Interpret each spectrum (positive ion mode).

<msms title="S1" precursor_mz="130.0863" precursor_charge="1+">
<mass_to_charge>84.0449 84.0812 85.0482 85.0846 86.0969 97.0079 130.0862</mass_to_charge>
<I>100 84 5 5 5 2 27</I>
<ann>"C4H6NO+ (C2H6O lost)" "C5H10N+ (CH2O2 lost)" "" "" "C5H12N+ (CO2 lost)" "" "C6H12NO2+ precursor"</ann>
</msms>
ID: [M+H]+ of C6H11NO2; best candidate, uncertain: Pipecolic acid, O=C(O)C1CCCCN1. Class: Carboxylic acids and derivatives. It comes off at 19 s.
Candidates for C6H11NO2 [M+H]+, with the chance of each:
- Pipecolic acid, O=C(O)C1CCCCN1: 69%
- something else: 31%

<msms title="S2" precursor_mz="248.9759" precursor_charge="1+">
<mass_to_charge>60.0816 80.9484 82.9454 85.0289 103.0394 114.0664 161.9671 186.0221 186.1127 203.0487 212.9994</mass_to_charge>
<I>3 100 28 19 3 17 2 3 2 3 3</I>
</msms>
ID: No formula scored well. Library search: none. It comes off at 19 s.

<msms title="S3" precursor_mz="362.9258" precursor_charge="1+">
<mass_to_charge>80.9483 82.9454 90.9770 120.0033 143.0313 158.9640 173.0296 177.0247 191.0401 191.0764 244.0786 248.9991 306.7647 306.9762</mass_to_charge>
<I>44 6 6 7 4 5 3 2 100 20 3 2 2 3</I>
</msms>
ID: Likely inorganic or metal-containing ion. A better scan would help confirm this. It comes off at 14 s.

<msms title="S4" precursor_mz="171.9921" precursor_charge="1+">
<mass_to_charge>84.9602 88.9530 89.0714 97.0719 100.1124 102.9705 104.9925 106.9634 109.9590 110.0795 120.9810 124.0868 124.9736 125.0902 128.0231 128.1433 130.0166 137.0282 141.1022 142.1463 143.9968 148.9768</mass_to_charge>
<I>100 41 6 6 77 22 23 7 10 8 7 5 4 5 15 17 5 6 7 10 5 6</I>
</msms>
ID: Likely inorganic or metal-containing ion. A better scan would help confirm this. It comes off at 13 s.

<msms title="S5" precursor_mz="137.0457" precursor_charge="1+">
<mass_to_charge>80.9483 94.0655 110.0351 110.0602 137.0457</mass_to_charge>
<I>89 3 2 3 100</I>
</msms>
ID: Ion formula C5H5N4O+; adduct and structure open. It comes off at 17 s.

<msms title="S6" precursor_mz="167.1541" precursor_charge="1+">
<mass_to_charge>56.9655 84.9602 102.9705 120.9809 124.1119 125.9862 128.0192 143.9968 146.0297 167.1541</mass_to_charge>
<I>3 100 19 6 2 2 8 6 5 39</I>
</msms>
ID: Tentative composition C10H19N2+. The call may need more than this one scan. Some main peaks are unassigned, so the spectrum may be mixed. It comes off at 11 s.

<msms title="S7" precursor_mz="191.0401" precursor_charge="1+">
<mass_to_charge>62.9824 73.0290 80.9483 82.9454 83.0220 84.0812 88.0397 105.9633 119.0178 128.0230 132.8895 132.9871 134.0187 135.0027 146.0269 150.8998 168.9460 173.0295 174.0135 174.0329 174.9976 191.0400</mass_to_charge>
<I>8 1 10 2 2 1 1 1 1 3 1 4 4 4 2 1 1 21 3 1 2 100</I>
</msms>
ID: Losses from the precursor: NH3 to 174.0135, H2O to 173.0295. No formula scored well. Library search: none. It comes off at 16 s.

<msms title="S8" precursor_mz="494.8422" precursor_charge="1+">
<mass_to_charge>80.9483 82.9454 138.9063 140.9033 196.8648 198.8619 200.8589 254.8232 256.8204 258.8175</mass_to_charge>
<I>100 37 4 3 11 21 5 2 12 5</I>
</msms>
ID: Likely inorganic or metal-containing ion. It comes off at 16 s.

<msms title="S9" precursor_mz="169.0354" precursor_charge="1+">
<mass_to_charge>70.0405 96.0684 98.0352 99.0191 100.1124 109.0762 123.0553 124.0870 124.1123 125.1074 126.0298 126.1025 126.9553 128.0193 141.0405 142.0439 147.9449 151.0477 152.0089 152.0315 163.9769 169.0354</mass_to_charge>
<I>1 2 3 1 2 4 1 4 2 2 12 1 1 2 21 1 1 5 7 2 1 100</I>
<ann>"" "" "C3H4N3O+ (C2HNO2 lost)" "C3H3N2O2+ (C2H2N2O lost)" "" "" "" "" "" "" "C4H4N3O2+ (HNCO lost)" "" "" "" "C4H5N4O2+ (CO lost)" "" "" "" "" "" "" "C5H5N4O3+ precursor"</ann>
</msms>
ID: [M+H]+ of C5H4N4O3, probably Uric acid, O=c1[nH]c(=O)c2[nH]c(O)nc2[nH]1. It comes off at 18 s.
Candidates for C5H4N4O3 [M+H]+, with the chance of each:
- Uric acid, O=c1[nH]c(=O)c2[nH]c(O)nc2[nH]1: 83%
- 2,4-dihydro-1H-pyrazolo[4,3-d]pyrimidine-3,5,7-trione, O=c1[nH]c(=O)c2[nH][nH]c(=O)c2[nH]1: 4%
- something else: 13%

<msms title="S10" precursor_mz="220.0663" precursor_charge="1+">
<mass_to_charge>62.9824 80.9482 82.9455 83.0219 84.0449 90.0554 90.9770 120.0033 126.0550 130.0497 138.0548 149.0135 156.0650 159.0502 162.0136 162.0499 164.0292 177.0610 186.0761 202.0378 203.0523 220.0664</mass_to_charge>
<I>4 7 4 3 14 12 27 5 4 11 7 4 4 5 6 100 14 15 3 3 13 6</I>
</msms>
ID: Losses from the precursor: HNCO to 177.0610. By mass alone: 84.0449 C4H6NO+. No formula scored well. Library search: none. It comes off at 18 s.

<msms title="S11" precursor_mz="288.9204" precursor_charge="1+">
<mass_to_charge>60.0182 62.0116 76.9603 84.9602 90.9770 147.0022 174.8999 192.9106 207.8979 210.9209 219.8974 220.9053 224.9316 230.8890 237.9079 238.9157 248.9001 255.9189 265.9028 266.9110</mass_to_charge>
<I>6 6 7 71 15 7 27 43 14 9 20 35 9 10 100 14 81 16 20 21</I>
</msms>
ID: Likely inorganic or metal-containing ion. It comes off at 12 s.

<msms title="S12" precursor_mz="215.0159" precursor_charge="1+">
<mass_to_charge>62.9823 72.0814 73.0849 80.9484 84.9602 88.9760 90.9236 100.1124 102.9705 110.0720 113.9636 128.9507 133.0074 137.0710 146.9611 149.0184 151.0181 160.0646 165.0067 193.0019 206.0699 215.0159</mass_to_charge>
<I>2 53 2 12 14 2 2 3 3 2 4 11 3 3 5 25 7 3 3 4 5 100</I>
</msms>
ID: Tentative composition C6H8NaO7+. A better scan would help confirm this. Some main peaks are unassigned, so the spectrum may be mixed. It comes off at 20 s.

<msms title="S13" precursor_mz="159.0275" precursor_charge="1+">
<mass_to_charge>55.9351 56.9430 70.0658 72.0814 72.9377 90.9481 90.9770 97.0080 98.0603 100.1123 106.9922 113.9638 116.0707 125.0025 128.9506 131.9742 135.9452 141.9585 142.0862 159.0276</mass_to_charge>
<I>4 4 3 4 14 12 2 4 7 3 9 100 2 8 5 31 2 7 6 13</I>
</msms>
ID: Likely inorganic or metal-containing ion. A better scan would help confirm this. It comes off at 21 s.

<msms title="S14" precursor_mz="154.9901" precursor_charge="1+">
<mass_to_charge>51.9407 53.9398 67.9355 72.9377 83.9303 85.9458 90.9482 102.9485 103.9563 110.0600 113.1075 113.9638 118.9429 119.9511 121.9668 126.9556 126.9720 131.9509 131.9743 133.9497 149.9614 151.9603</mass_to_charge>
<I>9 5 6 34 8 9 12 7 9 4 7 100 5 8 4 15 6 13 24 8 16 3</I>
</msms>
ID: Likely inorganic or metal-containing ion. It comes off at 8 s.

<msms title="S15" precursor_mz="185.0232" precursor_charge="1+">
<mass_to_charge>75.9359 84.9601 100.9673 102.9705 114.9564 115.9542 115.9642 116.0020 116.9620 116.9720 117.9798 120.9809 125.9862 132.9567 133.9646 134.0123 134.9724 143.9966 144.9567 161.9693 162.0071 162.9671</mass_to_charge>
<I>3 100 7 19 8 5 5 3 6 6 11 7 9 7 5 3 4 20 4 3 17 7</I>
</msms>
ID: Probably not a sample metabolite as such: calcium adduct ion, CaC5H9N2O3+. It comes off at 13 s.

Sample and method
Species: Homo sapiens
Acquired on: Q Exactive
Material: blood plasma
Dataset: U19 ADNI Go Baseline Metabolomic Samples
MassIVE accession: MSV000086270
